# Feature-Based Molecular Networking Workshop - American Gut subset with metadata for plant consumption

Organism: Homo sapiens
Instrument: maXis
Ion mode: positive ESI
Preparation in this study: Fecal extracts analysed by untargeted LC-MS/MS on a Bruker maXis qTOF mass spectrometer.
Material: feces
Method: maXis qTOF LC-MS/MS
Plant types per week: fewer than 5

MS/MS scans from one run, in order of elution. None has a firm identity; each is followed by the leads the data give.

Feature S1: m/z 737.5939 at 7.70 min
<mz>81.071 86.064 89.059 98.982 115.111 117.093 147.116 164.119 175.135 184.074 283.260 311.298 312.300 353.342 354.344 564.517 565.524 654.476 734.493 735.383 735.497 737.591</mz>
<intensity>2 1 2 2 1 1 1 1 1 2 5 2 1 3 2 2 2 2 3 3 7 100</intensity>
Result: Low-mass fragments fit 89.059 C4H9O2+, 81.071 C6H9+. No formula scored well. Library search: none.

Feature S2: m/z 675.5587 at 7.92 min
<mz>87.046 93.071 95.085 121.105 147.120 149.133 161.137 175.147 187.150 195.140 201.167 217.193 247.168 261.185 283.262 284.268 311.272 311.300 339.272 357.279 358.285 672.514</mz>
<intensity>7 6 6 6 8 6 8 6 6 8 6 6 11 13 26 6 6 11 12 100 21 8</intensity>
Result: Likely formula C42H74O6 ([M+H]+, ion C42H75O6+). Likely class: Steroids and steroid derivatives.
Annotated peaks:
  93.071 = C7H9+
  95.085 = C7H11+
  149.133 = C11H17+
  195.140 = C12H19O2+
  261.185 = C17H25O2+
  283.262 = C18H35O2+
  357.279 = C24H37O2+
Candidates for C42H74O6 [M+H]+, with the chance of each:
  CCCCCCC(O)CCCCCCCCCCC(=O)OC1CCC2(C)C(CCC3C2CC(O)C2(C)C(C(C)CCC(=O)O)CCC32)C1 (in silico) 0.08
  CCCCCCC(O)CCCCCCCCCCC(=O)OC1CCC2(C)C(C1)CC(O)C1C2CCC2(C)C(C(C)CCC(=O)O)CCC12 (in silico) 0.06
  something else 0.86

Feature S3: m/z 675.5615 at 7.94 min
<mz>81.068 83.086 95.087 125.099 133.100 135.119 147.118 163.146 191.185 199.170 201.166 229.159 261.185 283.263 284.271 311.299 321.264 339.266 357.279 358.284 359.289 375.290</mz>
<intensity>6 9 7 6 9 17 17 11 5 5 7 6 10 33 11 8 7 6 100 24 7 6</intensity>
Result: Likely formula C42H74O6 ([M+H]+, ion C42H75O6+). Likely class: Steroids and steroid derivatives.
Annotated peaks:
  83.086 = C6H11+
  95.087 = C7H11+
  147.118 = C11H15+
  199.170 = C12H23O2+
  229.159 = C16H21O+
  261.185 = C17H25O2+
  283.263 = C18H35O2+
  321.264 = C17H37O5+
  357.279 = C24H37O2+
  375.290 = C24H39O3+
Candidates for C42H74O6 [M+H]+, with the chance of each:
  CCCCCCC(O)CCCCCCCCCCC(=O)OC1CCC2(C)C(CCC3C2CC(O)C2(C)C(C(C)CCC(=O)O)CCC32)C1 (in silico) 0.08
  CCCCCCC(O)CCCCCCCCCCC(=O)OC1CCC2(C)C(C1)CC(O)C1C2CCC2(C)C(C(C)CCC(=O)O)CCC12 (in silico) 0.06
  something else 0.86

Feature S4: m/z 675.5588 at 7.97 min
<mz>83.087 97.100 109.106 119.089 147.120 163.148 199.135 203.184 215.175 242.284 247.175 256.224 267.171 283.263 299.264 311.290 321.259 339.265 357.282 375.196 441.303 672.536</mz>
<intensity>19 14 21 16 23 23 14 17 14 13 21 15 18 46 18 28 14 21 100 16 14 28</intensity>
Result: Best ion formula, uncertain: C42H75O6+. This scan alone may not settle the call. Much of the strong signal is not assigned to this ion.

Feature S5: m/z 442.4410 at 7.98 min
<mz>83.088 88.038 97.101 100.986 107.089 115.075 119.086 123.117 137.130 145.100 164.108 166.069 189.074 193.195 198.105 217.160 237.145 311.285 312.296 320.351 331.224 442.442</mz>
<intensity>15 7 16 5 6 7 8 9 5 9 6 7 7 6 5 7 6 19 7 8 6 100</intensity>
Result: Low-mass fragments fit 123.117 C9H15+, 119.086 C9H11+, 97.101 C7H13+. No formula scored well. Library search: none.

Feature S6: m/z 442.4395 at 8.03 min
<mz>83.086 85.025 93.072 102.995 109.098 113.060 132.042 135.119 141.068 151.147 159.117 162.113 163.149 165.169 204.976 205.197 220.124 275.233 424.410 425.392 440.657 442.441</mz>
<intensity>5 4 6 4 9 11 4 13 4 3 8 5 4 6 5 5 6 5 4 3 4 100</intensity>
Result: Low-mass fragments fit 163.149 C12H19+, 83.086 C6H11+. No formula scored well. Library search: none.

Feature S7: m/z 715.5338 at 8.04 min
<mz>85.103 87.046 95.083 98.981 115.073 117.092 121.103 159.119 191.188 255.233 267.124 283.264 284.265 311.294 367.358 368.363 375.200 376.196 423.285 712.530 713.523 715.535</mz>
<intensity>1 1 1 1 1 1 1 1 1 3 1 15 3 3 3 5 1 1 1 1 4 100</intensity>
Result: [M+Na]+ of C38H76O10; a weak lead is CCCCCCCCCCCCCCCCCCCCCC(=O)OCCOCCOCCOCCOCCOCCOCCOCCO or something close to it. Likely class: Fatty Acyls. Another ion of the same compound would help confirm this.
Annotated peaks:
  117.092 = C6H13O2+
  255.233 = C16H31O2+
  283.264 = C18H35O2+
  311.294 = C20H39O2+
  367.358 = C24H47O2+
  715.535 = C38H76NaO10+ precursor

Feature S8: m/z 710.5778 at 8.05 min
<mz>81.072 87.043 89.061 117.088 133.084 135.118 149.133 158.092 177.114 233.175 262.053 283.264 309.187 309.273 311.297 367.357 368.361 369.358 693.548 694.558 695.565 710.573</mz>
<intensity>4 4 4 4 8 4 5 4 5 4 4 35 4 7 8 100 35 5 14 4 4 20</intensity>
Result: Best ion formula, uncertain: C38H80NO10+.
Annotated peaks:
  87.043 = C4H7O2+
  149.133 = C11H17+
  233.175 = C12H25O4+
  283.264 = C18H35O2+
  311.297 = C20H39O2+
  367.357 = C24H47O2+
  710.573 = C38H80NO10+ precursor
